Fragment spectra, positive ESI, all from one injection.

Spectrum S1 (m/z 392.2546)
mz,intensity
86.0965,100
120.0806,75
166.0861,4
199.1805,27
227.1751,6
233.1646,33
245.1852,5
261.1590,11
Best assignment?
[M+H]+ of C21H33N3O4; a weak lead is Leu-Ile-Phe, CCC(C)C(NC(=O)C(N)CC(C)C)C(=O)NC(Cc1ccccc1)C(=O)O or something close to it. Class: Polypeptides. (p = 0.52). tR 3.5 min.
Peak formulas, by exact mass: 86.0965 C5H12N+ | 120.0806 C8H10N+ | 166.0861 C9H12NO2+ | 199.1805 C11H23N2O+ | 227.1751 C12H23N2O2+ | 233.1646 C14H21N2O+ | 245.1852 C12H25N2O3+ | 261.1590 C15H21N2O2+
Ranked candidates for C21H33N3O4 [M+H]+: 0.14 Leu-Leu-Phe, CC(C)CC(N)C(=O)NC(CC(C)C)C(=O)NC(Cc1ccccc1)C(=O)O | 0.05 Ile-Leu-Phe, CCC(C)C(N)C(=O)NC(CC(C)C)C(=O)NC(Cc1ccccc1)C(=O)O | 0.04 Ile-Ile-Phe, CCC(C)C(N)C(=O)NC(C(=O)NC(Cc1ccccc1)C(=O)O)C(C)CC | 0.03 Leu-Ile-Phe, CCC(C)C(NC(=O)C(N)CC(C)C)C(=O)NC(Cc1ccccc1)C(=O)O | 0.74 not listed

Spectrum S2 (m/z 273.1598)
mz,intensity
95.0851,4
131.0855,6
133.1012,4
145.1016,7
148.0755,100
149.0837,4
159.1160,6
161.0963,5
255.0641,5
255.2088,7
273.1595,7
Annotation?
Ion formula probably C16H21N2O2+. A better scan would help confirm this. (p = 0.69). tR 3.6 min.
Peak formulas, by exact mass: 95.0851 C7H11+ | 131.0855 C10H11+ | 148.0755 C9H10NO+ | 159.1160 C12H15+ | 161.0963 C11H13O+ | 273.1595 C16H21N2O2+ (precursor)

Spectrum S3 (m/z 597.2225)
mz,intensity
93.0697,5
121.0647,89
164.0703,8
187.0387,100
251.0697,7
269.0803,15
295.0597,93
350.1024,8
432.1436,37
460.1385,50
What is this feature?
Tentatively Cannabisin B, O=C(NCCc1ccc(O)cc1)C1=Cc2cc(O)c(O)cc2C(c2ccc(O)c(O)c2)C1C(=O)NCCc1ccc(O)cc1 (C34H32N2O8, [M+H]+). (p = 0.53). tR 3.6 min.
Peak formulas, by exact mass: 93.0697 C7H9+ | 121.0647 C8H9O+ | 164.0703 C9H10NO2+ | 187.0387 C11H7O3+ | 251.0697 C16H11O3+ | 269.0803 C16H13O4+ | 295.0597 C17H11O5+ | 350.1024 C20H16NO5+ | 432.1436 C25H22NO6+ | 460.1385 C26H22NO7+
Ranked candidates for C34H32N2O8 [M+H]+: 0.53 Cannabisin B, O=C(NCCc1ccc(O)cc1)C1=Cc2cc(O)c(O)cc2C(c2ccc(O)c(O)c2)C1C(=O)NCCc1ccc(O)cc1 | 0.05 O=C(C=C1c2ccc(O)c(O)c2C(c2ccc(O)c(O)c2)C1C(=O)NCCc1ccc(O)cc1)NCCc1ccc(O)cc1 | 0.04 O=C(C=C1c2cc(O)c(O)cc2C(c2ccc(O)c(O)c2)C1C(=O)NCCc1ccc(O)cc1)NCCc1ccc(O)cc1 | 0.03 O=C(NCCc1ccc(O)cc1)C1C(=Cc2ccc(O)c(O)c2)C(=O)N(CCc2ccc(O)cc2)C1c1ccc(O)c(O)c1 | 0.35 not listed

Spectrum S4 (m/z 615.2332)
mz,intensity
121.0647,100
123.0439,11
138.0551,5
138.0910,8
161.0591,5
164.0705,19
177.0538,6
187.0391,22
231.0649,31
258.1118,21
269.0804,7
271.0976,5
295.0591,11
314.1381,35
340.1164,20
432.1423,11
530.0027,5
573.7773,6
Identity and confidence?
Ion formula probably C34H35N2O9+. This ion alone may not settle the call. (p = 0.84). tR 3.6 min.
Peak formulas, by exact mass: 121.0647 C8H9O+ | 123.0439 C7H7O2+ | 138.0551 C7H8NO2+ | 138.0910 C8H12NO+ | 161.0591 C10H9O2+ | 164.0705 C9H10NO2+ | 177.0538 C10H9O3+ | 187.0391 C11H7O3+ | 231.0649 C13H11O4+ | 258.1118 C15H16NO3+ | 269.0804 C16H13O4+ | 295.0591 C17H11O5+ | 314.1381 C18H20NO4+ | 432.1423 C22H24O9+•

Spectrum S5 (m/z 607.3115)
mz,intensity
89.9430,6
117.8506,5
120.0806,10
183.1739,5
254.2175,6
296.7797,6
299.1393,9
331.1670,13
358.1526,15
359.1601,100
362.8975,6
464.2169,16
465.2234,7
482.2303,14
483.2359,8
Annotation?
Likely formula C33H42N4O7 ([M+H]+, ion C33H43N4O7+). Class: Tetrapyrroles and derivatives. (p = 0.88). tR 3.7 min.
Peak formulas, by exact mass: 120.0806 C8H10N+ | 183.1739 C12H23O+ | 299.1393 C17H19N2O3+ | 331.1670 C21H21N3O+• | 358.1526 C19H22N2O5+• | 359.1601 C19H23N2O5+ | 464.2169 C26H30N3O5+ | 482.2303 C28H34O7+•

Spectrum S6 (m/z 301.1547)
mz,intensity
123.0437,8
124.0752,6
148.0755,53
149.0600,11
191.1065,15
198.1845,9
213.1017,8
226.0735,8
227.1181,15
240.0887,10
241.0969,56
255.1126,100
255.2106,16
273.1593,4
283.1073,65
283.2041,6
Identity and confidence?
Ion formula probably C17H21N2O3+. (p = 0.66). tR 3.7 min.
Peak formulas, by exact mass: 123.0437 C7H7O2+ | 124.0752 C7H10NO+ | 148.0755 C9H10NO+ | 149.0600 C9H9O2+ | 191.1065 C12H15O2+ | 213.1017 C13H13N2O+ loss of C4H8O2 | 227.1181 C14H15N2O+ loss of C3H6O2 | 241.0969 C14H13N2O2+ loss of C3H8O | 255.1126 C15H15N2O2+ loss of C2H6O | 273.1593 C16H21N2O2+ loss of CO

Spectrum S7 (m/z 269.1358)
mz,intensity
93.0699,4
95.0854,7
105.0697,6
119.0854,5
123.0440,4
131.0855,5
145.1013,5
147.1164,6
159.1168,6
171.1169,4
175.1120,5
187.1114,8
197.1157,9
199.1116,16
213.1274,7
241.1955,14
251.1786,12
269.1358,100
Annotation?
Ion formula probably C12H22NaO5+. This spectrum alone may not be enough to confirm it. tR 3.7 min.

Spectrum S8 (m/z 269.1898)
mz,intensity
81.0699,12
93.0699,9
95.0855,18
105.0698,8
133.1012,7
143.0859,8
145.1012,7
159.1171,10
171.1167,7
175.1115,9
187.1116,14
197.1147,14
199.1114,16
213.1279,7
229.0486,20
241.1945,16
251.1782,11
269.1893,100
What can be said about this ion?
Ion formula C19H25O+; adduct and structure open. (p = 1.00). tR 3.7 min.
Peak formulas, by exact mass: 81.0699 C6H9+ | 93.0699 C7H9+ | 95.0855 C7H11+ | 105.0698 C8H9+ | 143.0859 C11H11+ | 159.1171 C12H15+ | 171.1167 C13H15+ loss of C6H10O | 175.1115 C12H15O+ loss of C7H10 | 187.1116 C13H15O+ loss of C6H10 | 199.1114 C14H15O+ loss of C5H10 | 213.1279 C15H17O+ loss of C4H8 | 241.1945 C18H25+ loss of CO | 269.1893 C19H25O+ (precursor)

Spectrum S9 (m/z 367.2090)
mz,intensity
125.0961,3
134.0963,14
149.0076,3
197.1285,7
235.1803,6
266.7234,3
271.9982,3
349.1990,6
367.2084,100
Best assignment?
Ion formula probably C18H32NaO6+. This ion alone may not settle the call. tR 3.8 min.

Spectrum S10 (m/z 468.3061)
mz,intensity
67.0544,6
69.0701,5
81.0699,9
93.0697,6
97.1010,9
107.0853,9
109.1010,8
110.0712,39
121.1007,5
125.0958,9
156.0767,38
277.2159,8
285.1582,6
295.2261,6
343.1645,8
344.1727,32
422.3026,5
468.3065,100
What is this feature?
Ion formula probably C24H42N3O6+. (p = 0.54). tR 3.8 min.
Peak formulas, by exact mass: 67.0544 C5H7+ | 69.0701 C5H9+ | 81.0699 C6H9+ | 93.0697 C7H9+ | 97.1010 C7H13+ | 107.0853 C8H11+ | 109.1010 C8H13+ | 110.0712 C5H8N3+ | 125.0958 C8H13O+ | 156.0767 C6H10N3O2+ | 277.2159 C18H29O2+ | 295.2261 C18H31O3+ | 422.3026 C23H40N3O4+ loss of CH2O2 | 468.3065 C24H42N3O6+ (precursor)

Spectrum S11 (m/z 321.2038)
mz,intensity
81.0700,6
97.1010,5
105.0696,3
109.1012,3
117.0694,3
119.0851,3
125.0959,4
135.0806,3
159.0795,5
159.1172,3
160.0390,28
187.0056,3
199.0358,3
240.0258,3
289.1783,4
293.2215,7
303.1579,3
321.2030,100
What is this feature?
Ion formula C17H30NaO4+; adduct and structure open. This ion alone may not settle the call. tR 3.8 min.

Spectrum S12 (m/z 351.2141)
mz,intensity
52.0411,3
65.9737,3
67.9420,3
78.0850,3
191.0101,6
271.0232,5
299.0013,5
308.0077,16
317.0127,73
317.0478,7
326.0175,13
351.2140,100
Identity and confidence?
Ion formula probably C18H32NaO5+. This ion alone may not settle the call. tR 3.9 min.

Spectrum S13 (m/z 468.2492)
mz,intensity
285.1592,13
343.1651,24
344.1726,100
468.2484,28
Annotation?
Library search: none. Candidate ion formulas, none certain: C26H34N3O5+ (score 0.75, explains 80%). The first would be C26H33N3O5 as [M+H]+. Under C26H34N3O5+: fragments: 343.1651 C19H23N2O4+, 285.1592 C17H21N2O2+. tR 3.9 min.

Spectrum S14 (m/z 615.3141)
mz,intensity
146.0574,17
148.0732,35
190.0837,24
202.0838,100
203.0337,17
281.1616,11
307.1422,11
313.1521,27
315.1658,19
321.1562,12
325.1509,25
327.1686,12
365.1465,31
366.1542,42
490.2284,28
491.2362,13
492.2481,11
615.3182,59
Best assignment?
Tentatively Urobilinogen, CCC1=C(C)C(Cc2[nH]c(Cc3[nH]c(CC4NC(=O)C(C)=C4CC)c(C)c3CCC(=O)O)c(CCC(=O)O)c2C)NC1=O (C33H44N4O6, [M+Na]+). Class: Tetrapyrroles and derivatives. (p = 0.62). tR 3.9 min.
Peak formulas, by exact mass: 146.0574 C7H9NNaO+ | 148.0732 C7H11NNaO+ | 190.0837 C9H13NNaO2+ | 202.0838 C10H13NNaO2+ | 307.1422 C17H20N2NaO2+ | 313.1521 C16H22N2NaO3+ | 315.1658 C13H23N4O5+ | 325.1509 C14H21N4O5+ | 327.1686 C17H24N2NaO3+ | 615.3182 C33H44N4NaO6+ (precursor)
Ranked candidates for C33H44N4O6 [M+Na]+: 0.62 Urobilinogen, CCC1=C(C)C(Cc2[nH]c(Cc3[nH]c(CC4NC(=O)C(C)=C4CC)c(C)c3CCC(=O)O)c(CCC(=O)O)c2C)NC1=O | 0.04 CCC1=C(C)C(Cc2[nH]c(Cc3[nH]c(CC4NC(=O)C(CC)=C4C)c(C)c3CCC(=O)O)c(CCC(=O)O)c2C)NC1=O | 0.34 not listed

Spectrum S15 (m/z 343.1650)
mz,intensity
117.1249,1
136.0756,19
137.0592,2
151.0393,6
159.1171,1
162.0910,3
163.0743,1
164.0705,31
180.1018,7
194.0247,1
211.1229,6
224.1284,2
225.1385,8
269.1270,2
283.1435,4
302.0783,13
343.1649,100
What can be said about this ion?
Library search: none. No confident formula. Precursor loses C2H4O2 to 283.1435, C5H8O4 to 211.1229. By mass alone: 136.0756 C8H10NO+. Possible markers: 136.0756 (tyrosine immonium). tR 3.9 min.

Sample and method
Source given for the study: environmental samples
MS platform: Q Exactive
Method: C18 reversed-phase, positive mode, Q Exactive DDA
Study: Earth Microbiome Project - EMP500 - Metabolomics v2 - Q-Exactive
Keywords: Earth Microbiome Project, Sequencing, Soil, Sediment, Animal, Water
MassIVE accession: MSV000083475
